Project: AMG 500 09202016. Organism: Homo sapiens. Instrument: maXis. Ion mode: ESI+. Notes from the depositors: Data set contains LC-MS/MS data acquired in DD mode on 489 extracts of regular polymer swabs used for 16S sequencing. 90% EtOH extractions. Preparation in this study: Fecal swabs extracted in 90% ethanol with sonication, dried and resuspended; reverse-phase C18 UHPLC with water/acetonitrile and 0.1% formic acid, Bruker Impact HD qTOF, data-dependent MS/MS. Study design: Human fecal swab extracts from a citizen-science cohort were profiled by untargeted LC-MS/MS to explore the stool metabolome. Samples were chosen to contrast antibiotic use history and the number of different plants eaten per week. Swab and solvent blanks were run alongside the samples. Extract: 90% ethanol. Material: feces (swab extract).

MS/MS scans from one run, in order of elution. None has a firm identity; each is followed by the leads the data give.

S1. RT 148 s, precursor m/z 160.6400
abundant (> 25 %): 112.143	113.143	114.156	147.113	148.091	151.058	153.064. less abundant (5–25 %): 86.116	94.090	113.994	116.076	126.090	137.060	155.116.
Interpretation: Unknown.

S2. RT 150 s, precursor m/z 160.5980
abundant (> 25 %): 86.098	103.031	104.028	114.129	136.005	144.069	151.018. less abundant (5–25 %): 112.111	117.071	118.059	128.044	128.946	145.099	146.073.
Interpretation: No confident match or formula.

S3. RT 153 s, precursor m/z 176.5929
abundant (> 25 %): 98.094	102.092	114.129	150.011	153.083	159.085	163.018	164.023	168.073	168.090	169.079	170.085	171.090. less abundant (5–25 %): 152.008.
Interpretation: No annotation.

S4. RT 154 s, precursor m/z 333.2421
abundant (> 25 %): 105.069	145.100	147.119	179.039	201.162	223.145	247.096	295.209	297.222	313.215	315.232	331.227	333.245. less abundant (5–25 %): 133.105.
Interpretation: The ion is C21H33O3+.

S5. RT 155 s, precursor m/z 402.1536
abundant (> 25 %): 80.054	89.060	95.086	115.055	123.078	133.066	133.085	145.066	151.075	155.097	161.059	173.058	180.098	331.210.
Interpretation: By mass alone: 95.086 C7H11+, 89.060 C4H9O2+.

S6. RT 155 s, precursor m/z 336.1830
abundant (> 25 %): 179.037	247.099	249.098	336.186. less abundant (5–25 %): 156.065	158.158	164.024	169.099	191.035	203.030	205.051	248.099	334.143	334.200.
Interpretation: No confident match or formula.

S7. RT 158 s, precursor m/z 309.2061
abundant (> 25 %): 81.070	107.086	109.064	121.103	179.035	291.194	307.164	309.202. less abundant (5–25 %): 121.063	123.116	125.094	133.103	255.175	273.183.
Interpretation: Losses from the precursor: 3 H2O to 255.175. By mass alone: 109.064 C7H9O+, 81.070 C6H9+.

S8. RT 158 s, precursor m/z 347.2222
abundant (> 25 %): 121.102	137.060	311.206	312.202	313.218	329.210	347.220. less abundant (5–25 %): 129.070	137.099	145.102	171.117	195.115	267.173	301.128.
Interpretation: Ion formula probably C21H31O4+.

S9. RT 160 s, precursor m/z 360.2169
abundant (> 25 %): 93.070 [C7H9+]	360.217 [precursor]. less abundant (5–25 %): 77.039 [C6H5+]	79.054 [C6H7+]	91.053 [C7H7+]	105.047	105.074	164.144	342.206 [C21H28NO3+]. low abundance (≤ 5 %): 81.070 [C6H9+]	121.101 [C9H13+]	174.091 [C11H12NO+]	259.157 [C16H21NO2+•]	320.184 [C18H26NO4+].
Interpretation: Ion formula probably C21H30NO4+.

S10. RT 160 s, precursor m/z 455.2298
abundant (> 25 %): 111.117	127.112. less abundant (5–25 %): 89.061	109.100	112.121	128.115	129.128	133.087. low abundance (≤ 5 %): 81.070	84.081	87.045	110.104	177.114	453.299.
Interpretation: By mass alone: 127.112 C8H15O+, 111.117 C8H15+.

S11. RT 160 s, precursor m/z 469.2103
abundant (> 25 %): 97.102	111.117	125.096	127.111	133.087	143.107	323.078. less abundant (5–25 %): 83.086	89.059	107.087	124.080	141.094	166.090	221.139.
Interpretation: By mass alone: 127.111 C8H15O+, 125.096 C8H13O+, 111.117 C8H15+, 89.059 C4H9O2+.

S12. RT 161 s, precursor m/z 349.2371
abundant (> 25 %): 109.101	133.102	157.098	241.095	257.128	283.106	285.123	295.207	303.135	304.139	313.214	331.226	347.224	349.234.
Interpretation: Losses from the precursor: H2O to 331.226. By mass alone: 109.101 C8H13+.

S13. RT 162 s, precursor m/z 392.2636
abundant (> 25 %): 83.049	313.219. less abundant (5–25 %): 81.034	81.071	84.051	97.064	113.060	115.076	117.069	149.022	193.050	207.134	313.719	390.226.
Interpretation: Ion formula probably C19H38NO7+. Much of the strong signal is not assigned to this ion.

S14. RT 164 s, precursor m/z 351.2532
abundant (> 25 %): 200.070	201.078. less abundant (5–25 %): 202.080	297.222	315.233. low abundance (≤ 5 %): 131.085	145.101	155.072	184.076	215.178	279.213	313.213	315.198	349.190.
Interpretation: Ion formula probably C21H35O4+. Much of the strong signal is not assigned to this ion.

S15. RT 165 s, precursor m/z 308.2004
abundant (> 25 %): 141.070 [C11H9+]. less abundant (5–25 %): 115.054 [C9H7+]	142.072	308.199 [precursor]. low abundance (≤ 5 %): 119.086.
Interpretation: The ion is C21H26NO+. This scan alone may not settle the call.

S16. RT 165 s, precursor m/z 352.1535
abundant (> 25 %): 200.070 [C12H10NO2+]	201.077 [C12H11NO2+•]. less abundant (5–25 %): 202.082	297.220	315.232. low abundance (≤ 5 %): 119.085	129.068	133.101	184.078	253.194	263.090	315.196	333.205	333.238.
Interpretation: Ion formula probably C21H22NO4+.

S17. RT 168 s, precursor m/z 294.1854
abundant (> 25 %): 141.070 [C11H9+]. less abundant (5–25 %): 93.071	115.055 [C9H7+]	120.082	142.071	179.043	197.132 [C15H17+]	274.217	275.203	275.218	292.226	294.188 [precursor]. low abundance (≤ 5 %): 107.086 [C8H11+]	163.133.
Interpretation: Ion formula probably C20H24NO+.

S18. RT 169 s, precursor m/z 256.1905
abundant (> 25 %): 86.097 [C5H12N+]	238.180 [C14H24NO2+]	256.190 [precursor]. less abundant (5–25 %): 84.081 [C5H10N+]	108.057	121.103	131.087	140.105	152.064	153.090	162.144	186.961	210.187	227.076.
Interpretation: Likely formula C14H25NO3 ([M+H]+, ion C14H26NO3+).

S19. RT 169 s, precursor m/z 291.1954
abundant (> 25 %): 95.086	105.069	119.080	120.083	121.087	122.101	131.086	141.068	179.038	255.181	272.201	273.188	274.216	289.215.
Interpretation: By mass alone: 95.086 C7H11+.

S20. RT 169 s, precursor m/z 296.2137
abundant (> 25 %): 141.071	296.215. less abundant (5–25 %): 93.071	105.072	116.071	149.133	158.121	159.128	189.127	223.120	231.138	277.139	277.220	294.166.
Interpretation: By mass alone: 149.133 C11H17+.

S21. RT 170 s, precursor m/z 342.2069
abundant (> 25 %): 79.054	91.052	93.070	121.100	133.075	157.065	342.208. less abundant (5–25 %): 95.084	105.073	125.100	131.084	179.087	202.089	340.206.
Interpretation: By mass alone: 133.075 C8H9N2+, 121.100 C9H13+, 93.070 C7H9+, 79.054 C6H7+.

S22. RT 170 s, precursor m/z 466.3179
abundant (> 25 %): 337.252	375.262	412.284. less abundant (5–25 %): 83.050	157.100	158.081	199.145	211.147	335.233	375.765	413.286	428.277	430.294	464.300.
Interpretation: By mass alone: 158.081 C7H12NO3+, 83.050 C5H7O+.

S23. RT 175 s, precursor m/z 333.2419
abundant (> 25 %): 97.065 [C6H9O+]	109.065 [C7H9O+]	131.085 [C10H11+]	145.101 [C11H13+]	147.116 [C11H15+]	161.132 [C12H17+]	297.219	298.220	315.231 [C21H31O2+]	331.226. less abundant (5–25 %): 119.085 [C9H11+]	213.163 [C16H21+]	255.209	295.224.
Interpretation: The ion is C21H33O3+.
Ranked candidates for C21H32O3 [M+H]+: Alfaxalone, CC(=O)C1CCC2C3CCC4CC(O)CCC4(C)C3C(=O)CC12C: 12%; 11alpha-Hydroxy-5beta-pregnane-3,20-dione, CC(=O)C1CCC2C3CCC4CC(=O)CCC4(C)C3C(O)CC12C: 4%; CC(=O)C1=CCC2C3CCC4CC(O)CCC4(C)C3C(O)CC12C: 3%; other: 81%

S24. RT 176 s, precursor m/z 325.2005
abundant (> 25 %): 141.070 [C11H9+]	289.181	325.202 [precursor]. less abundant (5–25 %): 79.053 [C6H7+]	105.070 [C8H9+]	107.085 [C8H11+]	115.054 [C9H7+]	129.067	133.100 [C10H13+]	142.076	169.098	199.042	207.120	323.217.
Interpretation: Ion formula probably C18H29O5+.

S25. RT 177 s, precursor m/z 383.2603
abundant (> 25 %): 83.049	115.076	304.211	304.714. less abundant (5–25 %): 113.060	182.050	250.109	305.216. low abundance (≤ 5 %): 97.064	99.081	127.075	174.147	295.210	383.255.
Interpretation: By mass alone: 115.076 C6H11O2+, 113.060 C6H9O2+, 83.049 C5H7O+.

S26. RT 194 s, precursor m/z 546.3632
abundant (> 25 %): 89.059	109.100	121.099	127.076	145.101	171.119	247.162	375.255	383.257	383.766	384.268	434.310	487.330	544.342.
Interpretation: Ion formula probably C28H52NO9+.

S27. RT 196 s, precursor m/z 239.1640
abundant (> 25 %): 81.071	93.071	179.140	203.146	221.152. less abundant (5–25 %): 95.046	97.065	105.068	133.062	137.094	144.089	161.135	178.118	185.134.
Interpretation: The ion is C14H23O3+.

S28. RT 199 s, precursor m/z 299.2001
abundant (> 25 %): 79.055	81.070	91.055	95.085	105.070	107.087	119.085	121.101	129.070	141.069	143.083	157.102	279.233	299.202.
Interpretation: By mass alone: 141.069 C11H9+, 129.070 C10H9+, 121.101 C9H13+, 119.085 C9H11+, 105.070 C8H9+, 81.070 C6H9+.

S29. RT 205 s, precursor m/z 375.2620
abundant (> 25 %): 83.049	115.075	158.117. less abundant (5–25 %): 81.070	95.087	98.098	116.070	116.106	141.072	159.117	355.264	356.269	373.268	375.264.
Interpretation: By mass alone: 159.117 C12H15+, 158.117 C8H16NO2+, 116.106 C6H14NO+, 83.049 C5H7O+, 81.070 C6H9+.
